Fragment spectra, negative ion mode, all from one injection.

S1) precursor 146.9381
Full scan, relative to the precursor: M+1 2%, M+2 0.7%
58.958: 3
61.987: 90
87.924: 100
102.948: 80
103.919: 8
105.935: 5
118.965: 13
Likely inorganic or metal-containing ion. Elutes at 160 s. Collision energy 30.

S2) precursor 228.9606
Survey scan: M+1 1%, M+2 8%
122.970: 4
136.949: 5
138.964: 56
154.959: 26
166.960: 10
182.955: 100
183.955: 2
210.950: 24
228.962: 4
Likely inorganic or metal-containing ion. Elutes at 160 s. Collision energy 30.

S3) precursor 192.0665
61.987: 80
74.024: 100 [C2H4NO2-]
87.924: 4
102.948: 9
103.949: 5
145.862: 46
163.950: 7
164.965: 4
Ion formula probably C10H10NO3-. The call may need more than this one scan. The spectrum may be mixed. Elutes at 160 s. Collision energy 30.

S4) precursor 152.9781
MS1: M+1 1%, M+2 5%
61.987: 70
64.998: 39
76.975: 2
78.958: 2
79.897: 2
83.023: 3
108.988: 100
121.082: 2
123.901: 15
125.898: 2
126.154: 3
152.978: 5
Likely inorganic or metal-containing ion. Elutes at 161 s. Collision energy 30.

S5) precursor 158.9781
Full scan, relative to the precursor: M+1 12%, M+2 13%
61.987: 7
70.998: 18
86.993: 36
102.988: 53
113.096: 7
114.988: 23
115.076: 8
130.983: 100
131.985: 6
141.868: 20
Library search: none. No formula scored well. Mass differences fit CO to 130.983, CO2 to 114.988. Elutes at 163 s. Collision energy 30.

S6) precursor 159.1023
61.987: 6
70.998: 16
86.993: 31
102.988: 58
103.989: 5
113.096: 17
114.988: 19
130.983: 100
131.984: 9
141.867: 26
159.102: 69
Ion formula probably C8H15O3-. Much of the strong signal is not assigned to this ion. The spectrum may be mixed. Elutes at 165 s. Collision energy 30.

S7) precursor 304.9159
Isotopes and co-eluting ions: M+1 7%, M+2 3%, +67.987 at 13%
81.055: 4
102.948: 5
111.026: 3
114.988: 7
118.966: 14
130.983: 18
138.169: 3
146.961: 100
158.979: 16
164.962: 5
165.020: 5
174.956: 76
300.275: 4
Likely inorganic or metal-containing ion. Elutes at 165 s. Collision energy 30.

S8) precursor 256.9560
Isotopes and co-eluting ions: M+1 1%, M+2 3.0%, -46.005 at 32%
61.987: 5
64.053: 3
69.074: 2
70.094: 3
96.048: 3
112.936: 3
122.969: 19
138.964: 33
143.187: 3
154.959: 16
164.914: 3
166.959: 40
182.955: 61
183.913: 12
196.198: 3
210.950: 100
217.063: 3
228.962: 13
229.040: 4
Likely inorganic or metal-containing ion. Elutes at 165 s. Collision energy 30.

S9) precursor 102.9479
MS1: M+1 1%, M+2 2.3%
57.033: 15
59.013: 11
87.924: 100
Likely inorganic or metal-containing ion. A better scan would help confirm this. Elutes at 165 s. Collision energy 30.

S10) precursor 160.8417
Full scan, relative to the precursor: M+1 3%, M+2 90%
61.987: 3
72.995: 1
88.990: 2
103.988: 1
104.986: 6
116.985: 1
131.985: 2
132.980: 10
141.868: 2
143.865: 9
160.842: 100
Likely inorganic or metal-containing ion. Elutes at 170 s. Collision energy 30.

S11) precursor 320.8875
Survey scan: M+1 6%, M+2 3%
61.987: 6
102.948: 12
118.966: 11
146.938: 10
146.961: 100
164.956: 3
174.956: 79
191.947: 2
Likely inorganic or metal-containing ion. Elutes at 171 s. Collision energy 30.

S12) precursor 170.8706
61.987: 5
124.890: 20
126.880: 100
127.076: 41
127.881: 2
Likely inorganic or metal-containing ion. The spectrum may be mixed. Elutes at 171 s. Collision energy 30.

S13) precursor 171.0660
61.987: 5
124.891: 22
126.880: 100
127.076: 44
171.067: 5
Ion C8H11O4-, likely [M-H]- of C8H12O4; structure open. Much of the strong signal is not assigned to this ion. The spectrum may be mixed. Elutes at 171 s. Collision energy 30.

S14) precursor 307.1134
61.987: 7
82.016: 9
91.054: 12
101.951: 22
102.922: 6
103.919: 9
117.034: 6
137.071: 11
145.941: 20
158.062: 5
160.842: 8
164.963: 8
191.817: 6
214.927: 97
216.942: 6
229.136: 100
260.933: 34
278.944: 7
Ion formula probably C15H19N2O3S-. The call may need more than this one scan. Much of the strong signal is not assigned to this ion. The spectrum may be mixed. Elutes at 172 s. Collision energy 30.

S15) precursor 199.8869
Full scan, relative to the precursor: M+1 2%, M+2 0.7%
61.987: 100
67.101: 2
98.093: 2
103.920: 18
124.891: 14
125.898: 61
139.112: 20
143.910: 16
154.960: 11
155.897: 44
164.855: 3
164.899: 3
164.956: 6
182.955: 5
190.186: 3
Likely inorganic or metal-containing ion. Elutes at 175 s. Collision energy 30.

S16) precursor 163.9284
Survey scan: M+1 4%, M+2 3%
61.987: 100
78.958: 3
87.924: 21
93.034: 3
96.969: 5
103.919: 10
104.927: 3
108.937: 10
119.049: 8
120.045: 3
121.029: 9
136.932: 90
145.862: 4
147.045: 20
Likely inorganic or metal-containing ion. Elutes at 176 s. Collision energy 30.

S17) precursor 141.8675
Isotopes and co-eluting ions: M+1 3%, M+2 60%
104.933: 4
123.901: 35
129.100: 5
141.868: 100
Likely inorganic or metal-containing ion. A better scan would help confirm this. Elutes at 177 s. Collision energy 30.

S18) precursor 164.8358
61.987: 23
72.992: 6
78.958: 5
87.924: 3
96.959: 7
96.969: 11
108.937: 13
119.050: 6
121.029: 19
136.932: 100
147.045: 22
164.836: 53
Likely inorganic or metal-containing ion. The spectrum may be mixed. Elutes at 178 s. Collision energy 30.

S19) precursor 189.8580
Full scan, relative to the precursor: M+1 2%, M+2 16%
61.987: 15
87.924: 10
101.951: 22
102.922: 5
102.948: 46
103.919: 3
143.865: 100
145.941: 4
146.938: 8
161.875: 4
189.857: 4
Likely inorganic or metal-containing ion. Elutes at 180 s. Collision energy 30.

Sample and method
Source: Homo sapiens
MS platform: Thermo Q Exactive Orbitrap
Method: negative mode, reversed phase
Time: 24 h
Strain: T24 bladder cancer cell line
Material: cultured cells
Treatment: normoxia (control)
Sample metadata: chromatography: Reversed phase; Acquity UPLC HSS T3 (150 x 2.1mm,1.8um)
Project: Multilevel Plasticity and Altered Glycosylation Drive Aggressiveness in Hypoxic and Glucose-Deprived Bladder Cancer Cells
